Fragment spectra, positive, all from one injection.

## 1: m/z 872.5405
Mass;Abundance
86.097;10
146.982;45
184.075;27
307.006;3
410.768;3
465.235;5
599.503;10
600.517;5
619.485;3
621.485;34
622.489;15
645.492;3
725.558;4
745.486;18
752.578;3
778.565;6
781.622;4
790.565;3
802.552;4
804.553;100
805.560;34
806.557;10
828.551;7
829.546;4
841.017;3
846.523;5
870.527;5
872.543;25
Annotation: Best ion formula, uncertain: C47H80NNaO10P+. This ion alone may not settle the call. (p = 0.55). tR 14.6 min.
Peak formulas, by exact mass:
  m/z 86.097 C5H12N+
  m/z 146.982 C2H5NaO4P+
  m/z 778.565 C46H77NNaO7+ loss of CH3O3P
  m/z 805.560 C46H80NO8P+•
  m/z 828.551 C46H80NNaO8P+ loss of CO2
  m/z 829.546 C46H79NaO9P+ loss of HNCO
  m/z 872.543 C47H80NNaO10P+ (precursor)

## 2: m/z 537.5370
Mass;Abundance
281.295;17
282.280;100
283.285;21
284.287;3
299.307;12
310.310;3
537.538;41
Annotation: [M+H]+ of C34H68N2O2; a weak lead is N-[2-(hexadecanoylamino)ethyl]hexadecanamide, CCCCCCCCCCCCCCCC(=O)NCCNC(=O)CCCCCCCCCCCCCCC or something close to it. Class: Fatty Acyls. (p = 0.68). tR 14.2 min.
Peak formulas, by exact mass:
  m/z 281.295 C18H37N2+
  m/z 282.280 C18H36NO+
  m/z 299.307 C18H39N2O+
  m/z 537.538 C34H69N2O2+ (precursor)
Structure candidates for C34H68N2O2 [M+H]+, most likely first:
  N-[2-(hexadecanoylamino)ethyl]hexadecanamide, CCCCCCCCCCCCCCCC(=O)NCCNC(=O)CCCCCCCCCCCCCCC, p=68%
  other, p=32%

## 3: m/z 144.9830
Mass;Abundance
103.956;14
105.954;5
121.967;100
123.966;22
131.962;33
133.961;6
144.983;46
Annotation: Reads as inorganic or metal-containing ion. (p = 0.80). tR 14.6 min.

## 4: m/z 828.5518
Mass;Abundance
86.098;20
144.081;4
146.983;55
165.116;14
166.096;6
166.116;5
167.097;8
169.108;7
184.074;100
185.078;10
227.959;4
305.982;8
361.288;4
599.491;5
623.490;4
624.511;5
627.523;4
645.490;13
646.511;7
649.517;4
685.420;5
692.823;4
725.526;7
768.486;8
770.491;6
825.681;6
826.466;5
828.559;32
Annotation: Tentatively the lipid PC 40:8;O (C48H80NO9P, [M+H-H2O]+). (p = 0.58). tR 14.3 min.
Peak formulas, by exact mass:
  m/z 86.098 C5H12N+
  m/z 165.116 C10H15NO+•
  m/z 184.074 C5H15NO4P+
  m/z 361.288 C20H42O3P+
  m/z 828.559 C48H79NO8P+ (precursor)

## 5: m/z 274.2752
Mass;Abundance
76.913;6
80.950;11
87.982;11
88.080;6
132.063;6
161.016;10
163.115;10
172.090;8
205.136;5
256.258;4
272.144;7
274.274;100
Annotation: Best ion formula, uncertain: C16H36NO2+. tR 14.3 min.

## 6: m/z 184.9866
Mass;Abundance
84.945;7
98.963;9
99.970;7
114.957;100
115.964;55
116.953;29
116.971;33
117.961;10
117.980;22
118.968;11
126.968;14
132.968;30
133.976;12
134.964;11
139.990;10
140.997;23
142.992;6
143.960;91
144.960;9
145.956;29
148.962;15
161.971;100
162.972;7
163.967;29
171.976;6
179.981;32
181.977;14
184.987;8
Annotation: Reads as inorganic or metal-containing ion. (p = 0.80). tR 14.7 min.

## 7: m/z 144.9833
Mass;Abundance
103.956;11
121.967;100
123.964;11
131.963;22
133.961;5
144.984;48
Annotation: Reads as inorganic or metal-containing ion. (p = 0.80). tR 14.6 min.

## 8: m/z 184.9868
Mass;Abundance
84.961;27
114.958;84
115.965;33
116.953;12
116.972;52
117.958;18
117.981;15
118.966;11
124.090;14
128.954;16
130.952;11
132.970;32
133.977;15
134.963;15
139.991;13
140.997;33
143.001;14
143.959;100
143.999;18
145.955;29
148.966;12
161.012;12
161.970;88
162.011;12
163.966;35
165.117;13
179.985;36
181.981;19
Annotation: Reads as inorganic or metal-containing ion. (p = 0.80). tR 14.7 min.

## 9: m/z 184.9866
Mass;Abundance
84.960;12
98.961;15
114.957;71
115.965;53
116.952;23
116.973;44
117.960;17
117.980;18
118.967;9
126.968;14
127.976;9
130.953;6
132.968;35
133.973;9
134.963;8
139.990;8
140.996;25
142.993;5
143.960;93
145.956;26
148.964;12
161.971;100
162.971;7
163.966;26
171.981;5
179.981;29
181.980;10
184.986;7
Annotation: Reads as inorganic or metal-containing ion. (p = 0.80). tR 14.7 min.

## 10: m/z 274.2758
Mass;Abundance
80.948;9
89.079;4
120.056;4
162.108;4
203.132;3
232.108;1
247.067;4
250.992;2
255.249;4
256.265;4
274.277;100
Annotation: Best ion formula, uncertain: C16H36NO2+. A better scan would help confirm this. tR 14.3 min.

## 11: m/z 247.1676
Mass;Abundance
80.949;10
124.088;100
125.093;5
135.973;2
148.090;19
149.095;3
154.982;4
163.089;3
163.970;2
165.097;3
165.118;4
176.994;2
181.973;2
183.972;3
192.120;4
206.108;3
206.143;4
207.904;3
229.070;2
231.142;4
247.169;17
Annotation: Best ion formula, uncertain: C12H19N6+. A better scan would help confirm this. (p = 0.90). tR 14.2 min.
Peak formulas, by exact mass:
  m/z 124.088 C6H10N3+
  m/z 247.169 C12H19N6+ (precursor)

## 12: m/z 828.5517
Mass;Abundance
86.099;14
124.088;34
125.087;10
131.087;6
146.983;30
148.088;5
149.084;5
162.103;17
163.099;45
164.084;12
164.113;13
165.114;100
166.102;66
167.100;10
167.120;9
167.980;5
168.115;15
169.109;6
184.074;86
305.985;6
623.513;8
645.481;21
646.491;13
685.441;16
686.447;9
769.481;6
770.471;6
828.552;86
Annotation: Tentatively the lipid PC 40:9 (C48H78NO8P, [M+H]+). (p = 0.60). tR 14.4 min.
Peak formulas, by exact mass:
  m/z 131.087 C10H11+
  m/z 163.099 C10H13NO+•
  m/z 165.114 C7H17O4+
  m/z 184.074 C5H15NO4P+
  m/z 769.481 C45H70O8P+ loss of C3H9N
  m/z 828.552 C48H79NO8P+ (precursor)

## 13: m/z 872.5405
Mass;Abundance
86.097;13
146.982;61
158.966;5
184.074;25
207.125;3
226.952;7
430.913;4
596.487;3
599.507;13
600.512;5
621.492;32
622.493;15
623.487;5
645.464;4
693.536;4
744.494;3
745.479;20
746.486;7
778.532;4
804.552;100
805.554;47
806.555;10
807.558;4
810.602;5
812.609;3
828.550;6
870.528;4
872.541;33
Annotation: Best ion formula, uncertain: C47H80NNaO10P+. This ion alone may not settle the call. (p = 0.58). tR 14.6 min.
Peak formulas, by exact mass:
  m/z 86.097 C5H12N+
  m/z 146.982 C2H5NaO4P+
  m/z 828.550 C46H80NNaO8P+ loss of CO2
  m/z 872.541 C47H80NNaO10P+ (precursor)

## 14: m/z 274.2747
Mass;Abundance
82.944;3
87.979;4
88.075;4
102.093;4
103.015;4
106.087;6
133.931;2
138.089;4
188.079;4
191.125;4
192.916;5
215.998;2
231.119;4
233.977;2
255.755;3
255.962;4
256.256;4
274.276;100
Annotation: Composition C16H36NO2+; not identified further. tR 14.2 min.

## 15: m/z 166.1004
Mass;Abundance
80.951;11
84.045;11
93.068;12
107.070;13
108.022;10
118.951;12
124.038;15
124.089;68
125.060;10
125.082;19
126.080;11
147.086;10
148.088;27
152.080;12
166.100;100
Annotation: Neutral losses: C2H2O to 124.089. tR 14.3 min.

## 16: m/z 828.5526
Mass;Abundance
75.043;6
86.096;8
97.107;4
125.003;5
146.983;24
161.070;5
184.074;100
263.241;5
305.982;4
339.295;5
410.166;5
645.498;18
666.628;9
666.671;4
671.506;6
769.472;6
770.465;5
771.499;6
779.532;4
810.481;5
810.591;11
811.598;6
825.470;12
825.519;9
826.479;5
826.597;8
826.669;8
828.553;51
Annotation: Best ion formula, uncertain: C48H79NO8P+. Class: Glycerophospholipids. (p = 0.75). tR 14.3 min.
Peak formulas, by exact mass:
  m/z 184.074 C5H15NO4P+
  m/z 771.499 C45H72O8P+ loss of C3H7N
  m/z 828.553 C48H79NO8P+ (precursor)

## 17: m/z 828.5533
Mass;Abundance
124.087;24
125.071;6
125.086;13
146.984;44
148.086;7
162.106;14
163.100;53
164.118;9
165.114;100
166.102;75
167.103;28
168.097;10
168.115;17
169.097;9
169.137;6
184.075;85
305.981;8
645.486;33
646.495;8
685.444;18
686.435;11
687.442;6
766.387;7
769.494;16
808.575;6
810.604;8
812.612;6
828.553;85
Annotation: Tentatively the lipid PC 40:9 (C48H78NO8P, [M+H]+). (p = 0.59). tR 14.4 min.
Peak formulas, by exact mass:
  m/z 163.100 C10H13NO+•
  m/z 165.114 C7H17O4+
  m/z 184.075 C5H15NO4P+
  m/z 686.435 C40H63O7P+•
  m/z 687.442 C40H64O7P+
  m/z 828.553 C48H79NO8P+ (precursor)

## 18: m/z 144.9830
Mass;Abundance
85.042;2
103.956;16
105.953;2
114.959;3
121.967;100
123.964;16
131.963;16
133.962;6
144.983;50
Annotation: Reads as inorganic or metal-containing ion. (p = 0.80). tR 14.5 min.

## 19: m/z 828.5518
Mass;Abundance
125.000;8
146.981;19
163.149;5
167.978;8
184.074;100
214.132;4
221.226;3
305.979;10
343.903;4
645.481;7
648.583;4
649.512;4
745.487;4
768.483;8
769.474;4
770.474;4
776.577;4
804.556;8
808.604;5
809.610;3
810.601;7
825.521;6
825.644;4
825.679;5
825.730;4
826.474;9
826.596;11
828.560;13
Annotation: Likely formula C48H80NO9P ([M+H-H2O]+, ion C48H79NO8P+). (p = 0.75). tR 14.3 min.
Peak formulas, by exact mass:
  m/z 125.000 C2H6O4P+
  m/z 163.149 C12H19+
  m/z 184.074 C5H15NO4P+
  m/z 770.474 C44H69NO8P+ loss of C4H10
  m/z 828.560 C48H79NO8P+ (precursor)

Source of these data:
Sample origin: Homo sapiens
Instrument: maXis 4G
Preparation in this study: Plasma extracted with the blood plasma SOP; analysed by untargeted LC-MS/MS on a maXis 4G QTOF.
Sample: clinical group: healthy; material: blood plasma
Title: Nobel twin study blood plasma
Tags: blood, serum, twins, NAFLD, Cirrhosis
